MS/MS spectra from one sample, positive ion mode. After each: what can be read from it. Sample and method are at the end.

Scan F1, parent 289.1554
230.1053 (2)
165.0543 (5) (C9H9O3+ (C7H12N2 lost))
162.0549 (5) (C9H8NO2+ (C7H13NO lost))
140.1067 (3)
114.0910 (100) (C6H12NO+ (C10H9NO2 lost))
96.0805 (68) (C6H10N+ (C10H11NO3 lost))
86.0963 (3)
84.9593 (4)
83.0488 (3)
71.0729 (3)
70.0648 (31) (C4H8N+)
Assignment: C16H21N2O3+; most likely C16H20N2O3 as [M+H]+. No structure assigned. Estimated probability 0.83. tR 2.0 min.

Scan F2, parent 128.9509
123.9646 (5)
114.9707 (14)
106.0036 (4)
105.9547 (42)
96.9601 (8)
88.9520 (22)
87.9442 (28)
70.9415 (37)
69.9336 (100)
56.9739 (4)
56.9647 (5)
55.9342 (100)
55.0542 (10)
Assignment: Likely inorganic or metal-containing ion. Estimated probability 0.80. tR 2.0 min.

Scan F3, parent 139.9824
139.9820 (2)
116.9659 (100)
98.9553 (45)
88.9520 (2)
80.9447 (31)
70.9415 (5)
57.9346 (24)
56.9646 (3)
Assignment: Likely inorganic or metal-containing ion. Estimated probability 0.80. tR 2.0 min.

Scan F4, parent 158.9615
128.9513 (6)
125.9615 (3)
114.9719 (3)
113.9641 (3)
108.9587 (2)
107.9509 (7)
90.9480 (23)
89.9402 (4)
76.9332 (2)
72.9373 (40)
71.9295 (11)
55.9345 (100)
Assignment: Likely inorganic or metal-containing ion. Estimated probability 0.80. tR 2.0 min.

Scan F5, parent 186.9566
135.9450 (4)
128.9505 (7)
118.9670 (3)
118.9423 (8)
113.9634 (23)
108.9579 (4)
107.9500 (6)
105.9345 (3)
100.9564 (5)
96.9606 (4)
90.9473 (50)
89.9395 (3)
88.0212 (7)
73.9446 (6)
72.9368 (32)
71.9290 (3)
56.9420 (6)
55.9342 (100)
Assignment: Likely inorganic or metal-containing ion. Estimated probability 0.80. tR 2.0 min.

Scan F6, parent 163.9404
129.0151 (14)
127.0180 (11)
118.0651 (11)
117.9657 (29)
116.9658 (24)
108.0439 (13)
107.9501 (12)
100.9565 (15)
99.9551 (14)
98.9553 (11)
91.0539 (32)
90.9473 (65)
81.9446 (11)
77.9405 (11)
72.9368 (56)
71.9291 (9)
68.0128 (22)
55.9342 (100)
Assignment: Likely iron adduct ion: FeC2H4O5+. Estimated probability 0.79. tR 2.0 min.

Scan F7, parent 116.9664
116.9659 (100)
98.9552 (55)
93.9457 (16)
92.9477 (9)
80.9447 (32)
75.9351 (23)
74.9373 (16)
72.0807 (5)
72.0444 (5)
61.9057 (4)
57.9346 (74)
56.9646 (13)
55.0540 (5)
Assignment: Likely inorganic or metal-containing ion. Estimated probability 0.80. tR 2.0 min.

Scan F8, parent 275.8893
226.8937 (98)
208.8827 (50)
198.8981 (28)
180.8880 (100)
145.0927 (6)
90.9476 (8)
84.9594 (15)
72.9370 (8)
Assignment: Likely inorganic or metal-containing ion. Estimated probability 0.80. tR 2.0 min.

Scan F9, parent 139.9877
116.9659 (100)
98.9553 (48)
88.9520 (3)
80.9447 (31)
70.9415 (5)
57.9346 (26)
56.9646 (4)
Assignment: Likely inorganic or metal-containing ion. Estimated probability 0.80. tR 2.0 min.

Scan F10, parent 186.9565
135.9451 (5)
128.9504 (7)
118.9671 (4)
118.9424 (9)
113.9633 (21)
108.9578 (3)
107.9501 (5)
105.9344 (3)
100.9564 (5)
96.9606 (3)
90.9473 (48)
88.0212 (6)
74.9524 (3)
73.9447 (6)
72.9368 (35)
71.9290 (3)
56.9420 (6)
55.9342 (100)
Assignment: Likely inorganic or metal-containing ion. Estimated probability 0.80. tR 2.1 min.

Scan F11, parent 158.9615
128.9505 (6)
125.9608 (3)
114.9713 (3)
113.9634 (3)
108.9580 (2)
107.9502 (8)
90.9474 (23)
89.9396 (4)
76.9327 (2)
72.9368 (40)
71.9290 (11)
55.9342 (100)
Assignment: Likely inorganic or metal-containing ion. Estimated probability 0.80. tR 2.1 min.

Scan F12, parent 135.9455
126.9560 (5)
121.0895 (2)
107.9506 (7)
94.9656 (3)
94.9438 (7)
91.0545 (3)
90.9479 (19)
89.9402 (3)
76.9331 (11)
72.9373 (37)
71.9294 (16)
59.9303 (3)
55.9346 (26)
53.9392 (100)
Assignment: Likely inorganic or metal-containing ion. Estimated probability 0.80. tR 2.1 min.

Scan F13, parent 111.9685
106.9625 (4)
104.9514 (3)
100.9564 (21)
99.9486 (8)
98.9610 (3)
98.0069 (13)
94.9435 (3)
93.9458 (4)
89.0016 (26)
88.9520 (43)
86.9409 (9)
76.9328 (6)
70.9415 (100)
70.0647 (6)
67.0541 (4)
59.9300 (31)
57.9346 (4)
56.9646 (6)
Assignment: Likely inorganic or metal-containing ion. Estimated probability 0.80. tR 2.2 min.

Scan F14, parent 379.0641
233.0270 (41) (C6H10NaO8+ (C9H6O2 lost))
169.0259 (16) (C9H6NaO2+)
147.0437 (100) (C9H7O2+)
119.0489 (8) (C8H7O+)
Assignment: [M+Na]+ of C15H16O10; best candidate, uncertain: Coumaroyl + C6H9O8, O=C(C=Cc1ccc(O)cc1)OC(C(=O)O)C(O)C(O)C(O)C(=O)O. Estimated probability 0.67. tR 2.2 min.
Structure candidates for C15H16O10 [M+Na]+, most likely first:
Coumaroyl + C6H9O8, O=C(C=Cc1ccc(O)cc1)OC(C(=O)O)C(O)C(O)C(O)C(=O)O (0.67)
none of these (0.33)

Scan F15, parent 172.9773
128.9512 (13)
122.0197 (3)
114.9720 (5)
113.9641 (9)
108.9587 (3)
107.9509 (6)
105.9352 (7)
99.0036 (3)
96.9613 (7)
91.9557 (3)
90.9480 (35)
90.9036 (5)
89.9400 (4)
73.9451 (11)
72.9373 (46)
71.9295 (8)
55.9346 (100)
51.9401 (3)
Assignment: Likely inorganic or metal-containing ion. Estimated probability 0.80. tR 2.2 min.

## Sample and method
Source: Piper fimbriulatum
Sample: method: Orbitrap ID-X, LC-MS/MS
Title: MZmine-GNPS FBMN-IIMN Workshop Prague 2021 Raw and Processeed Data
Keywords: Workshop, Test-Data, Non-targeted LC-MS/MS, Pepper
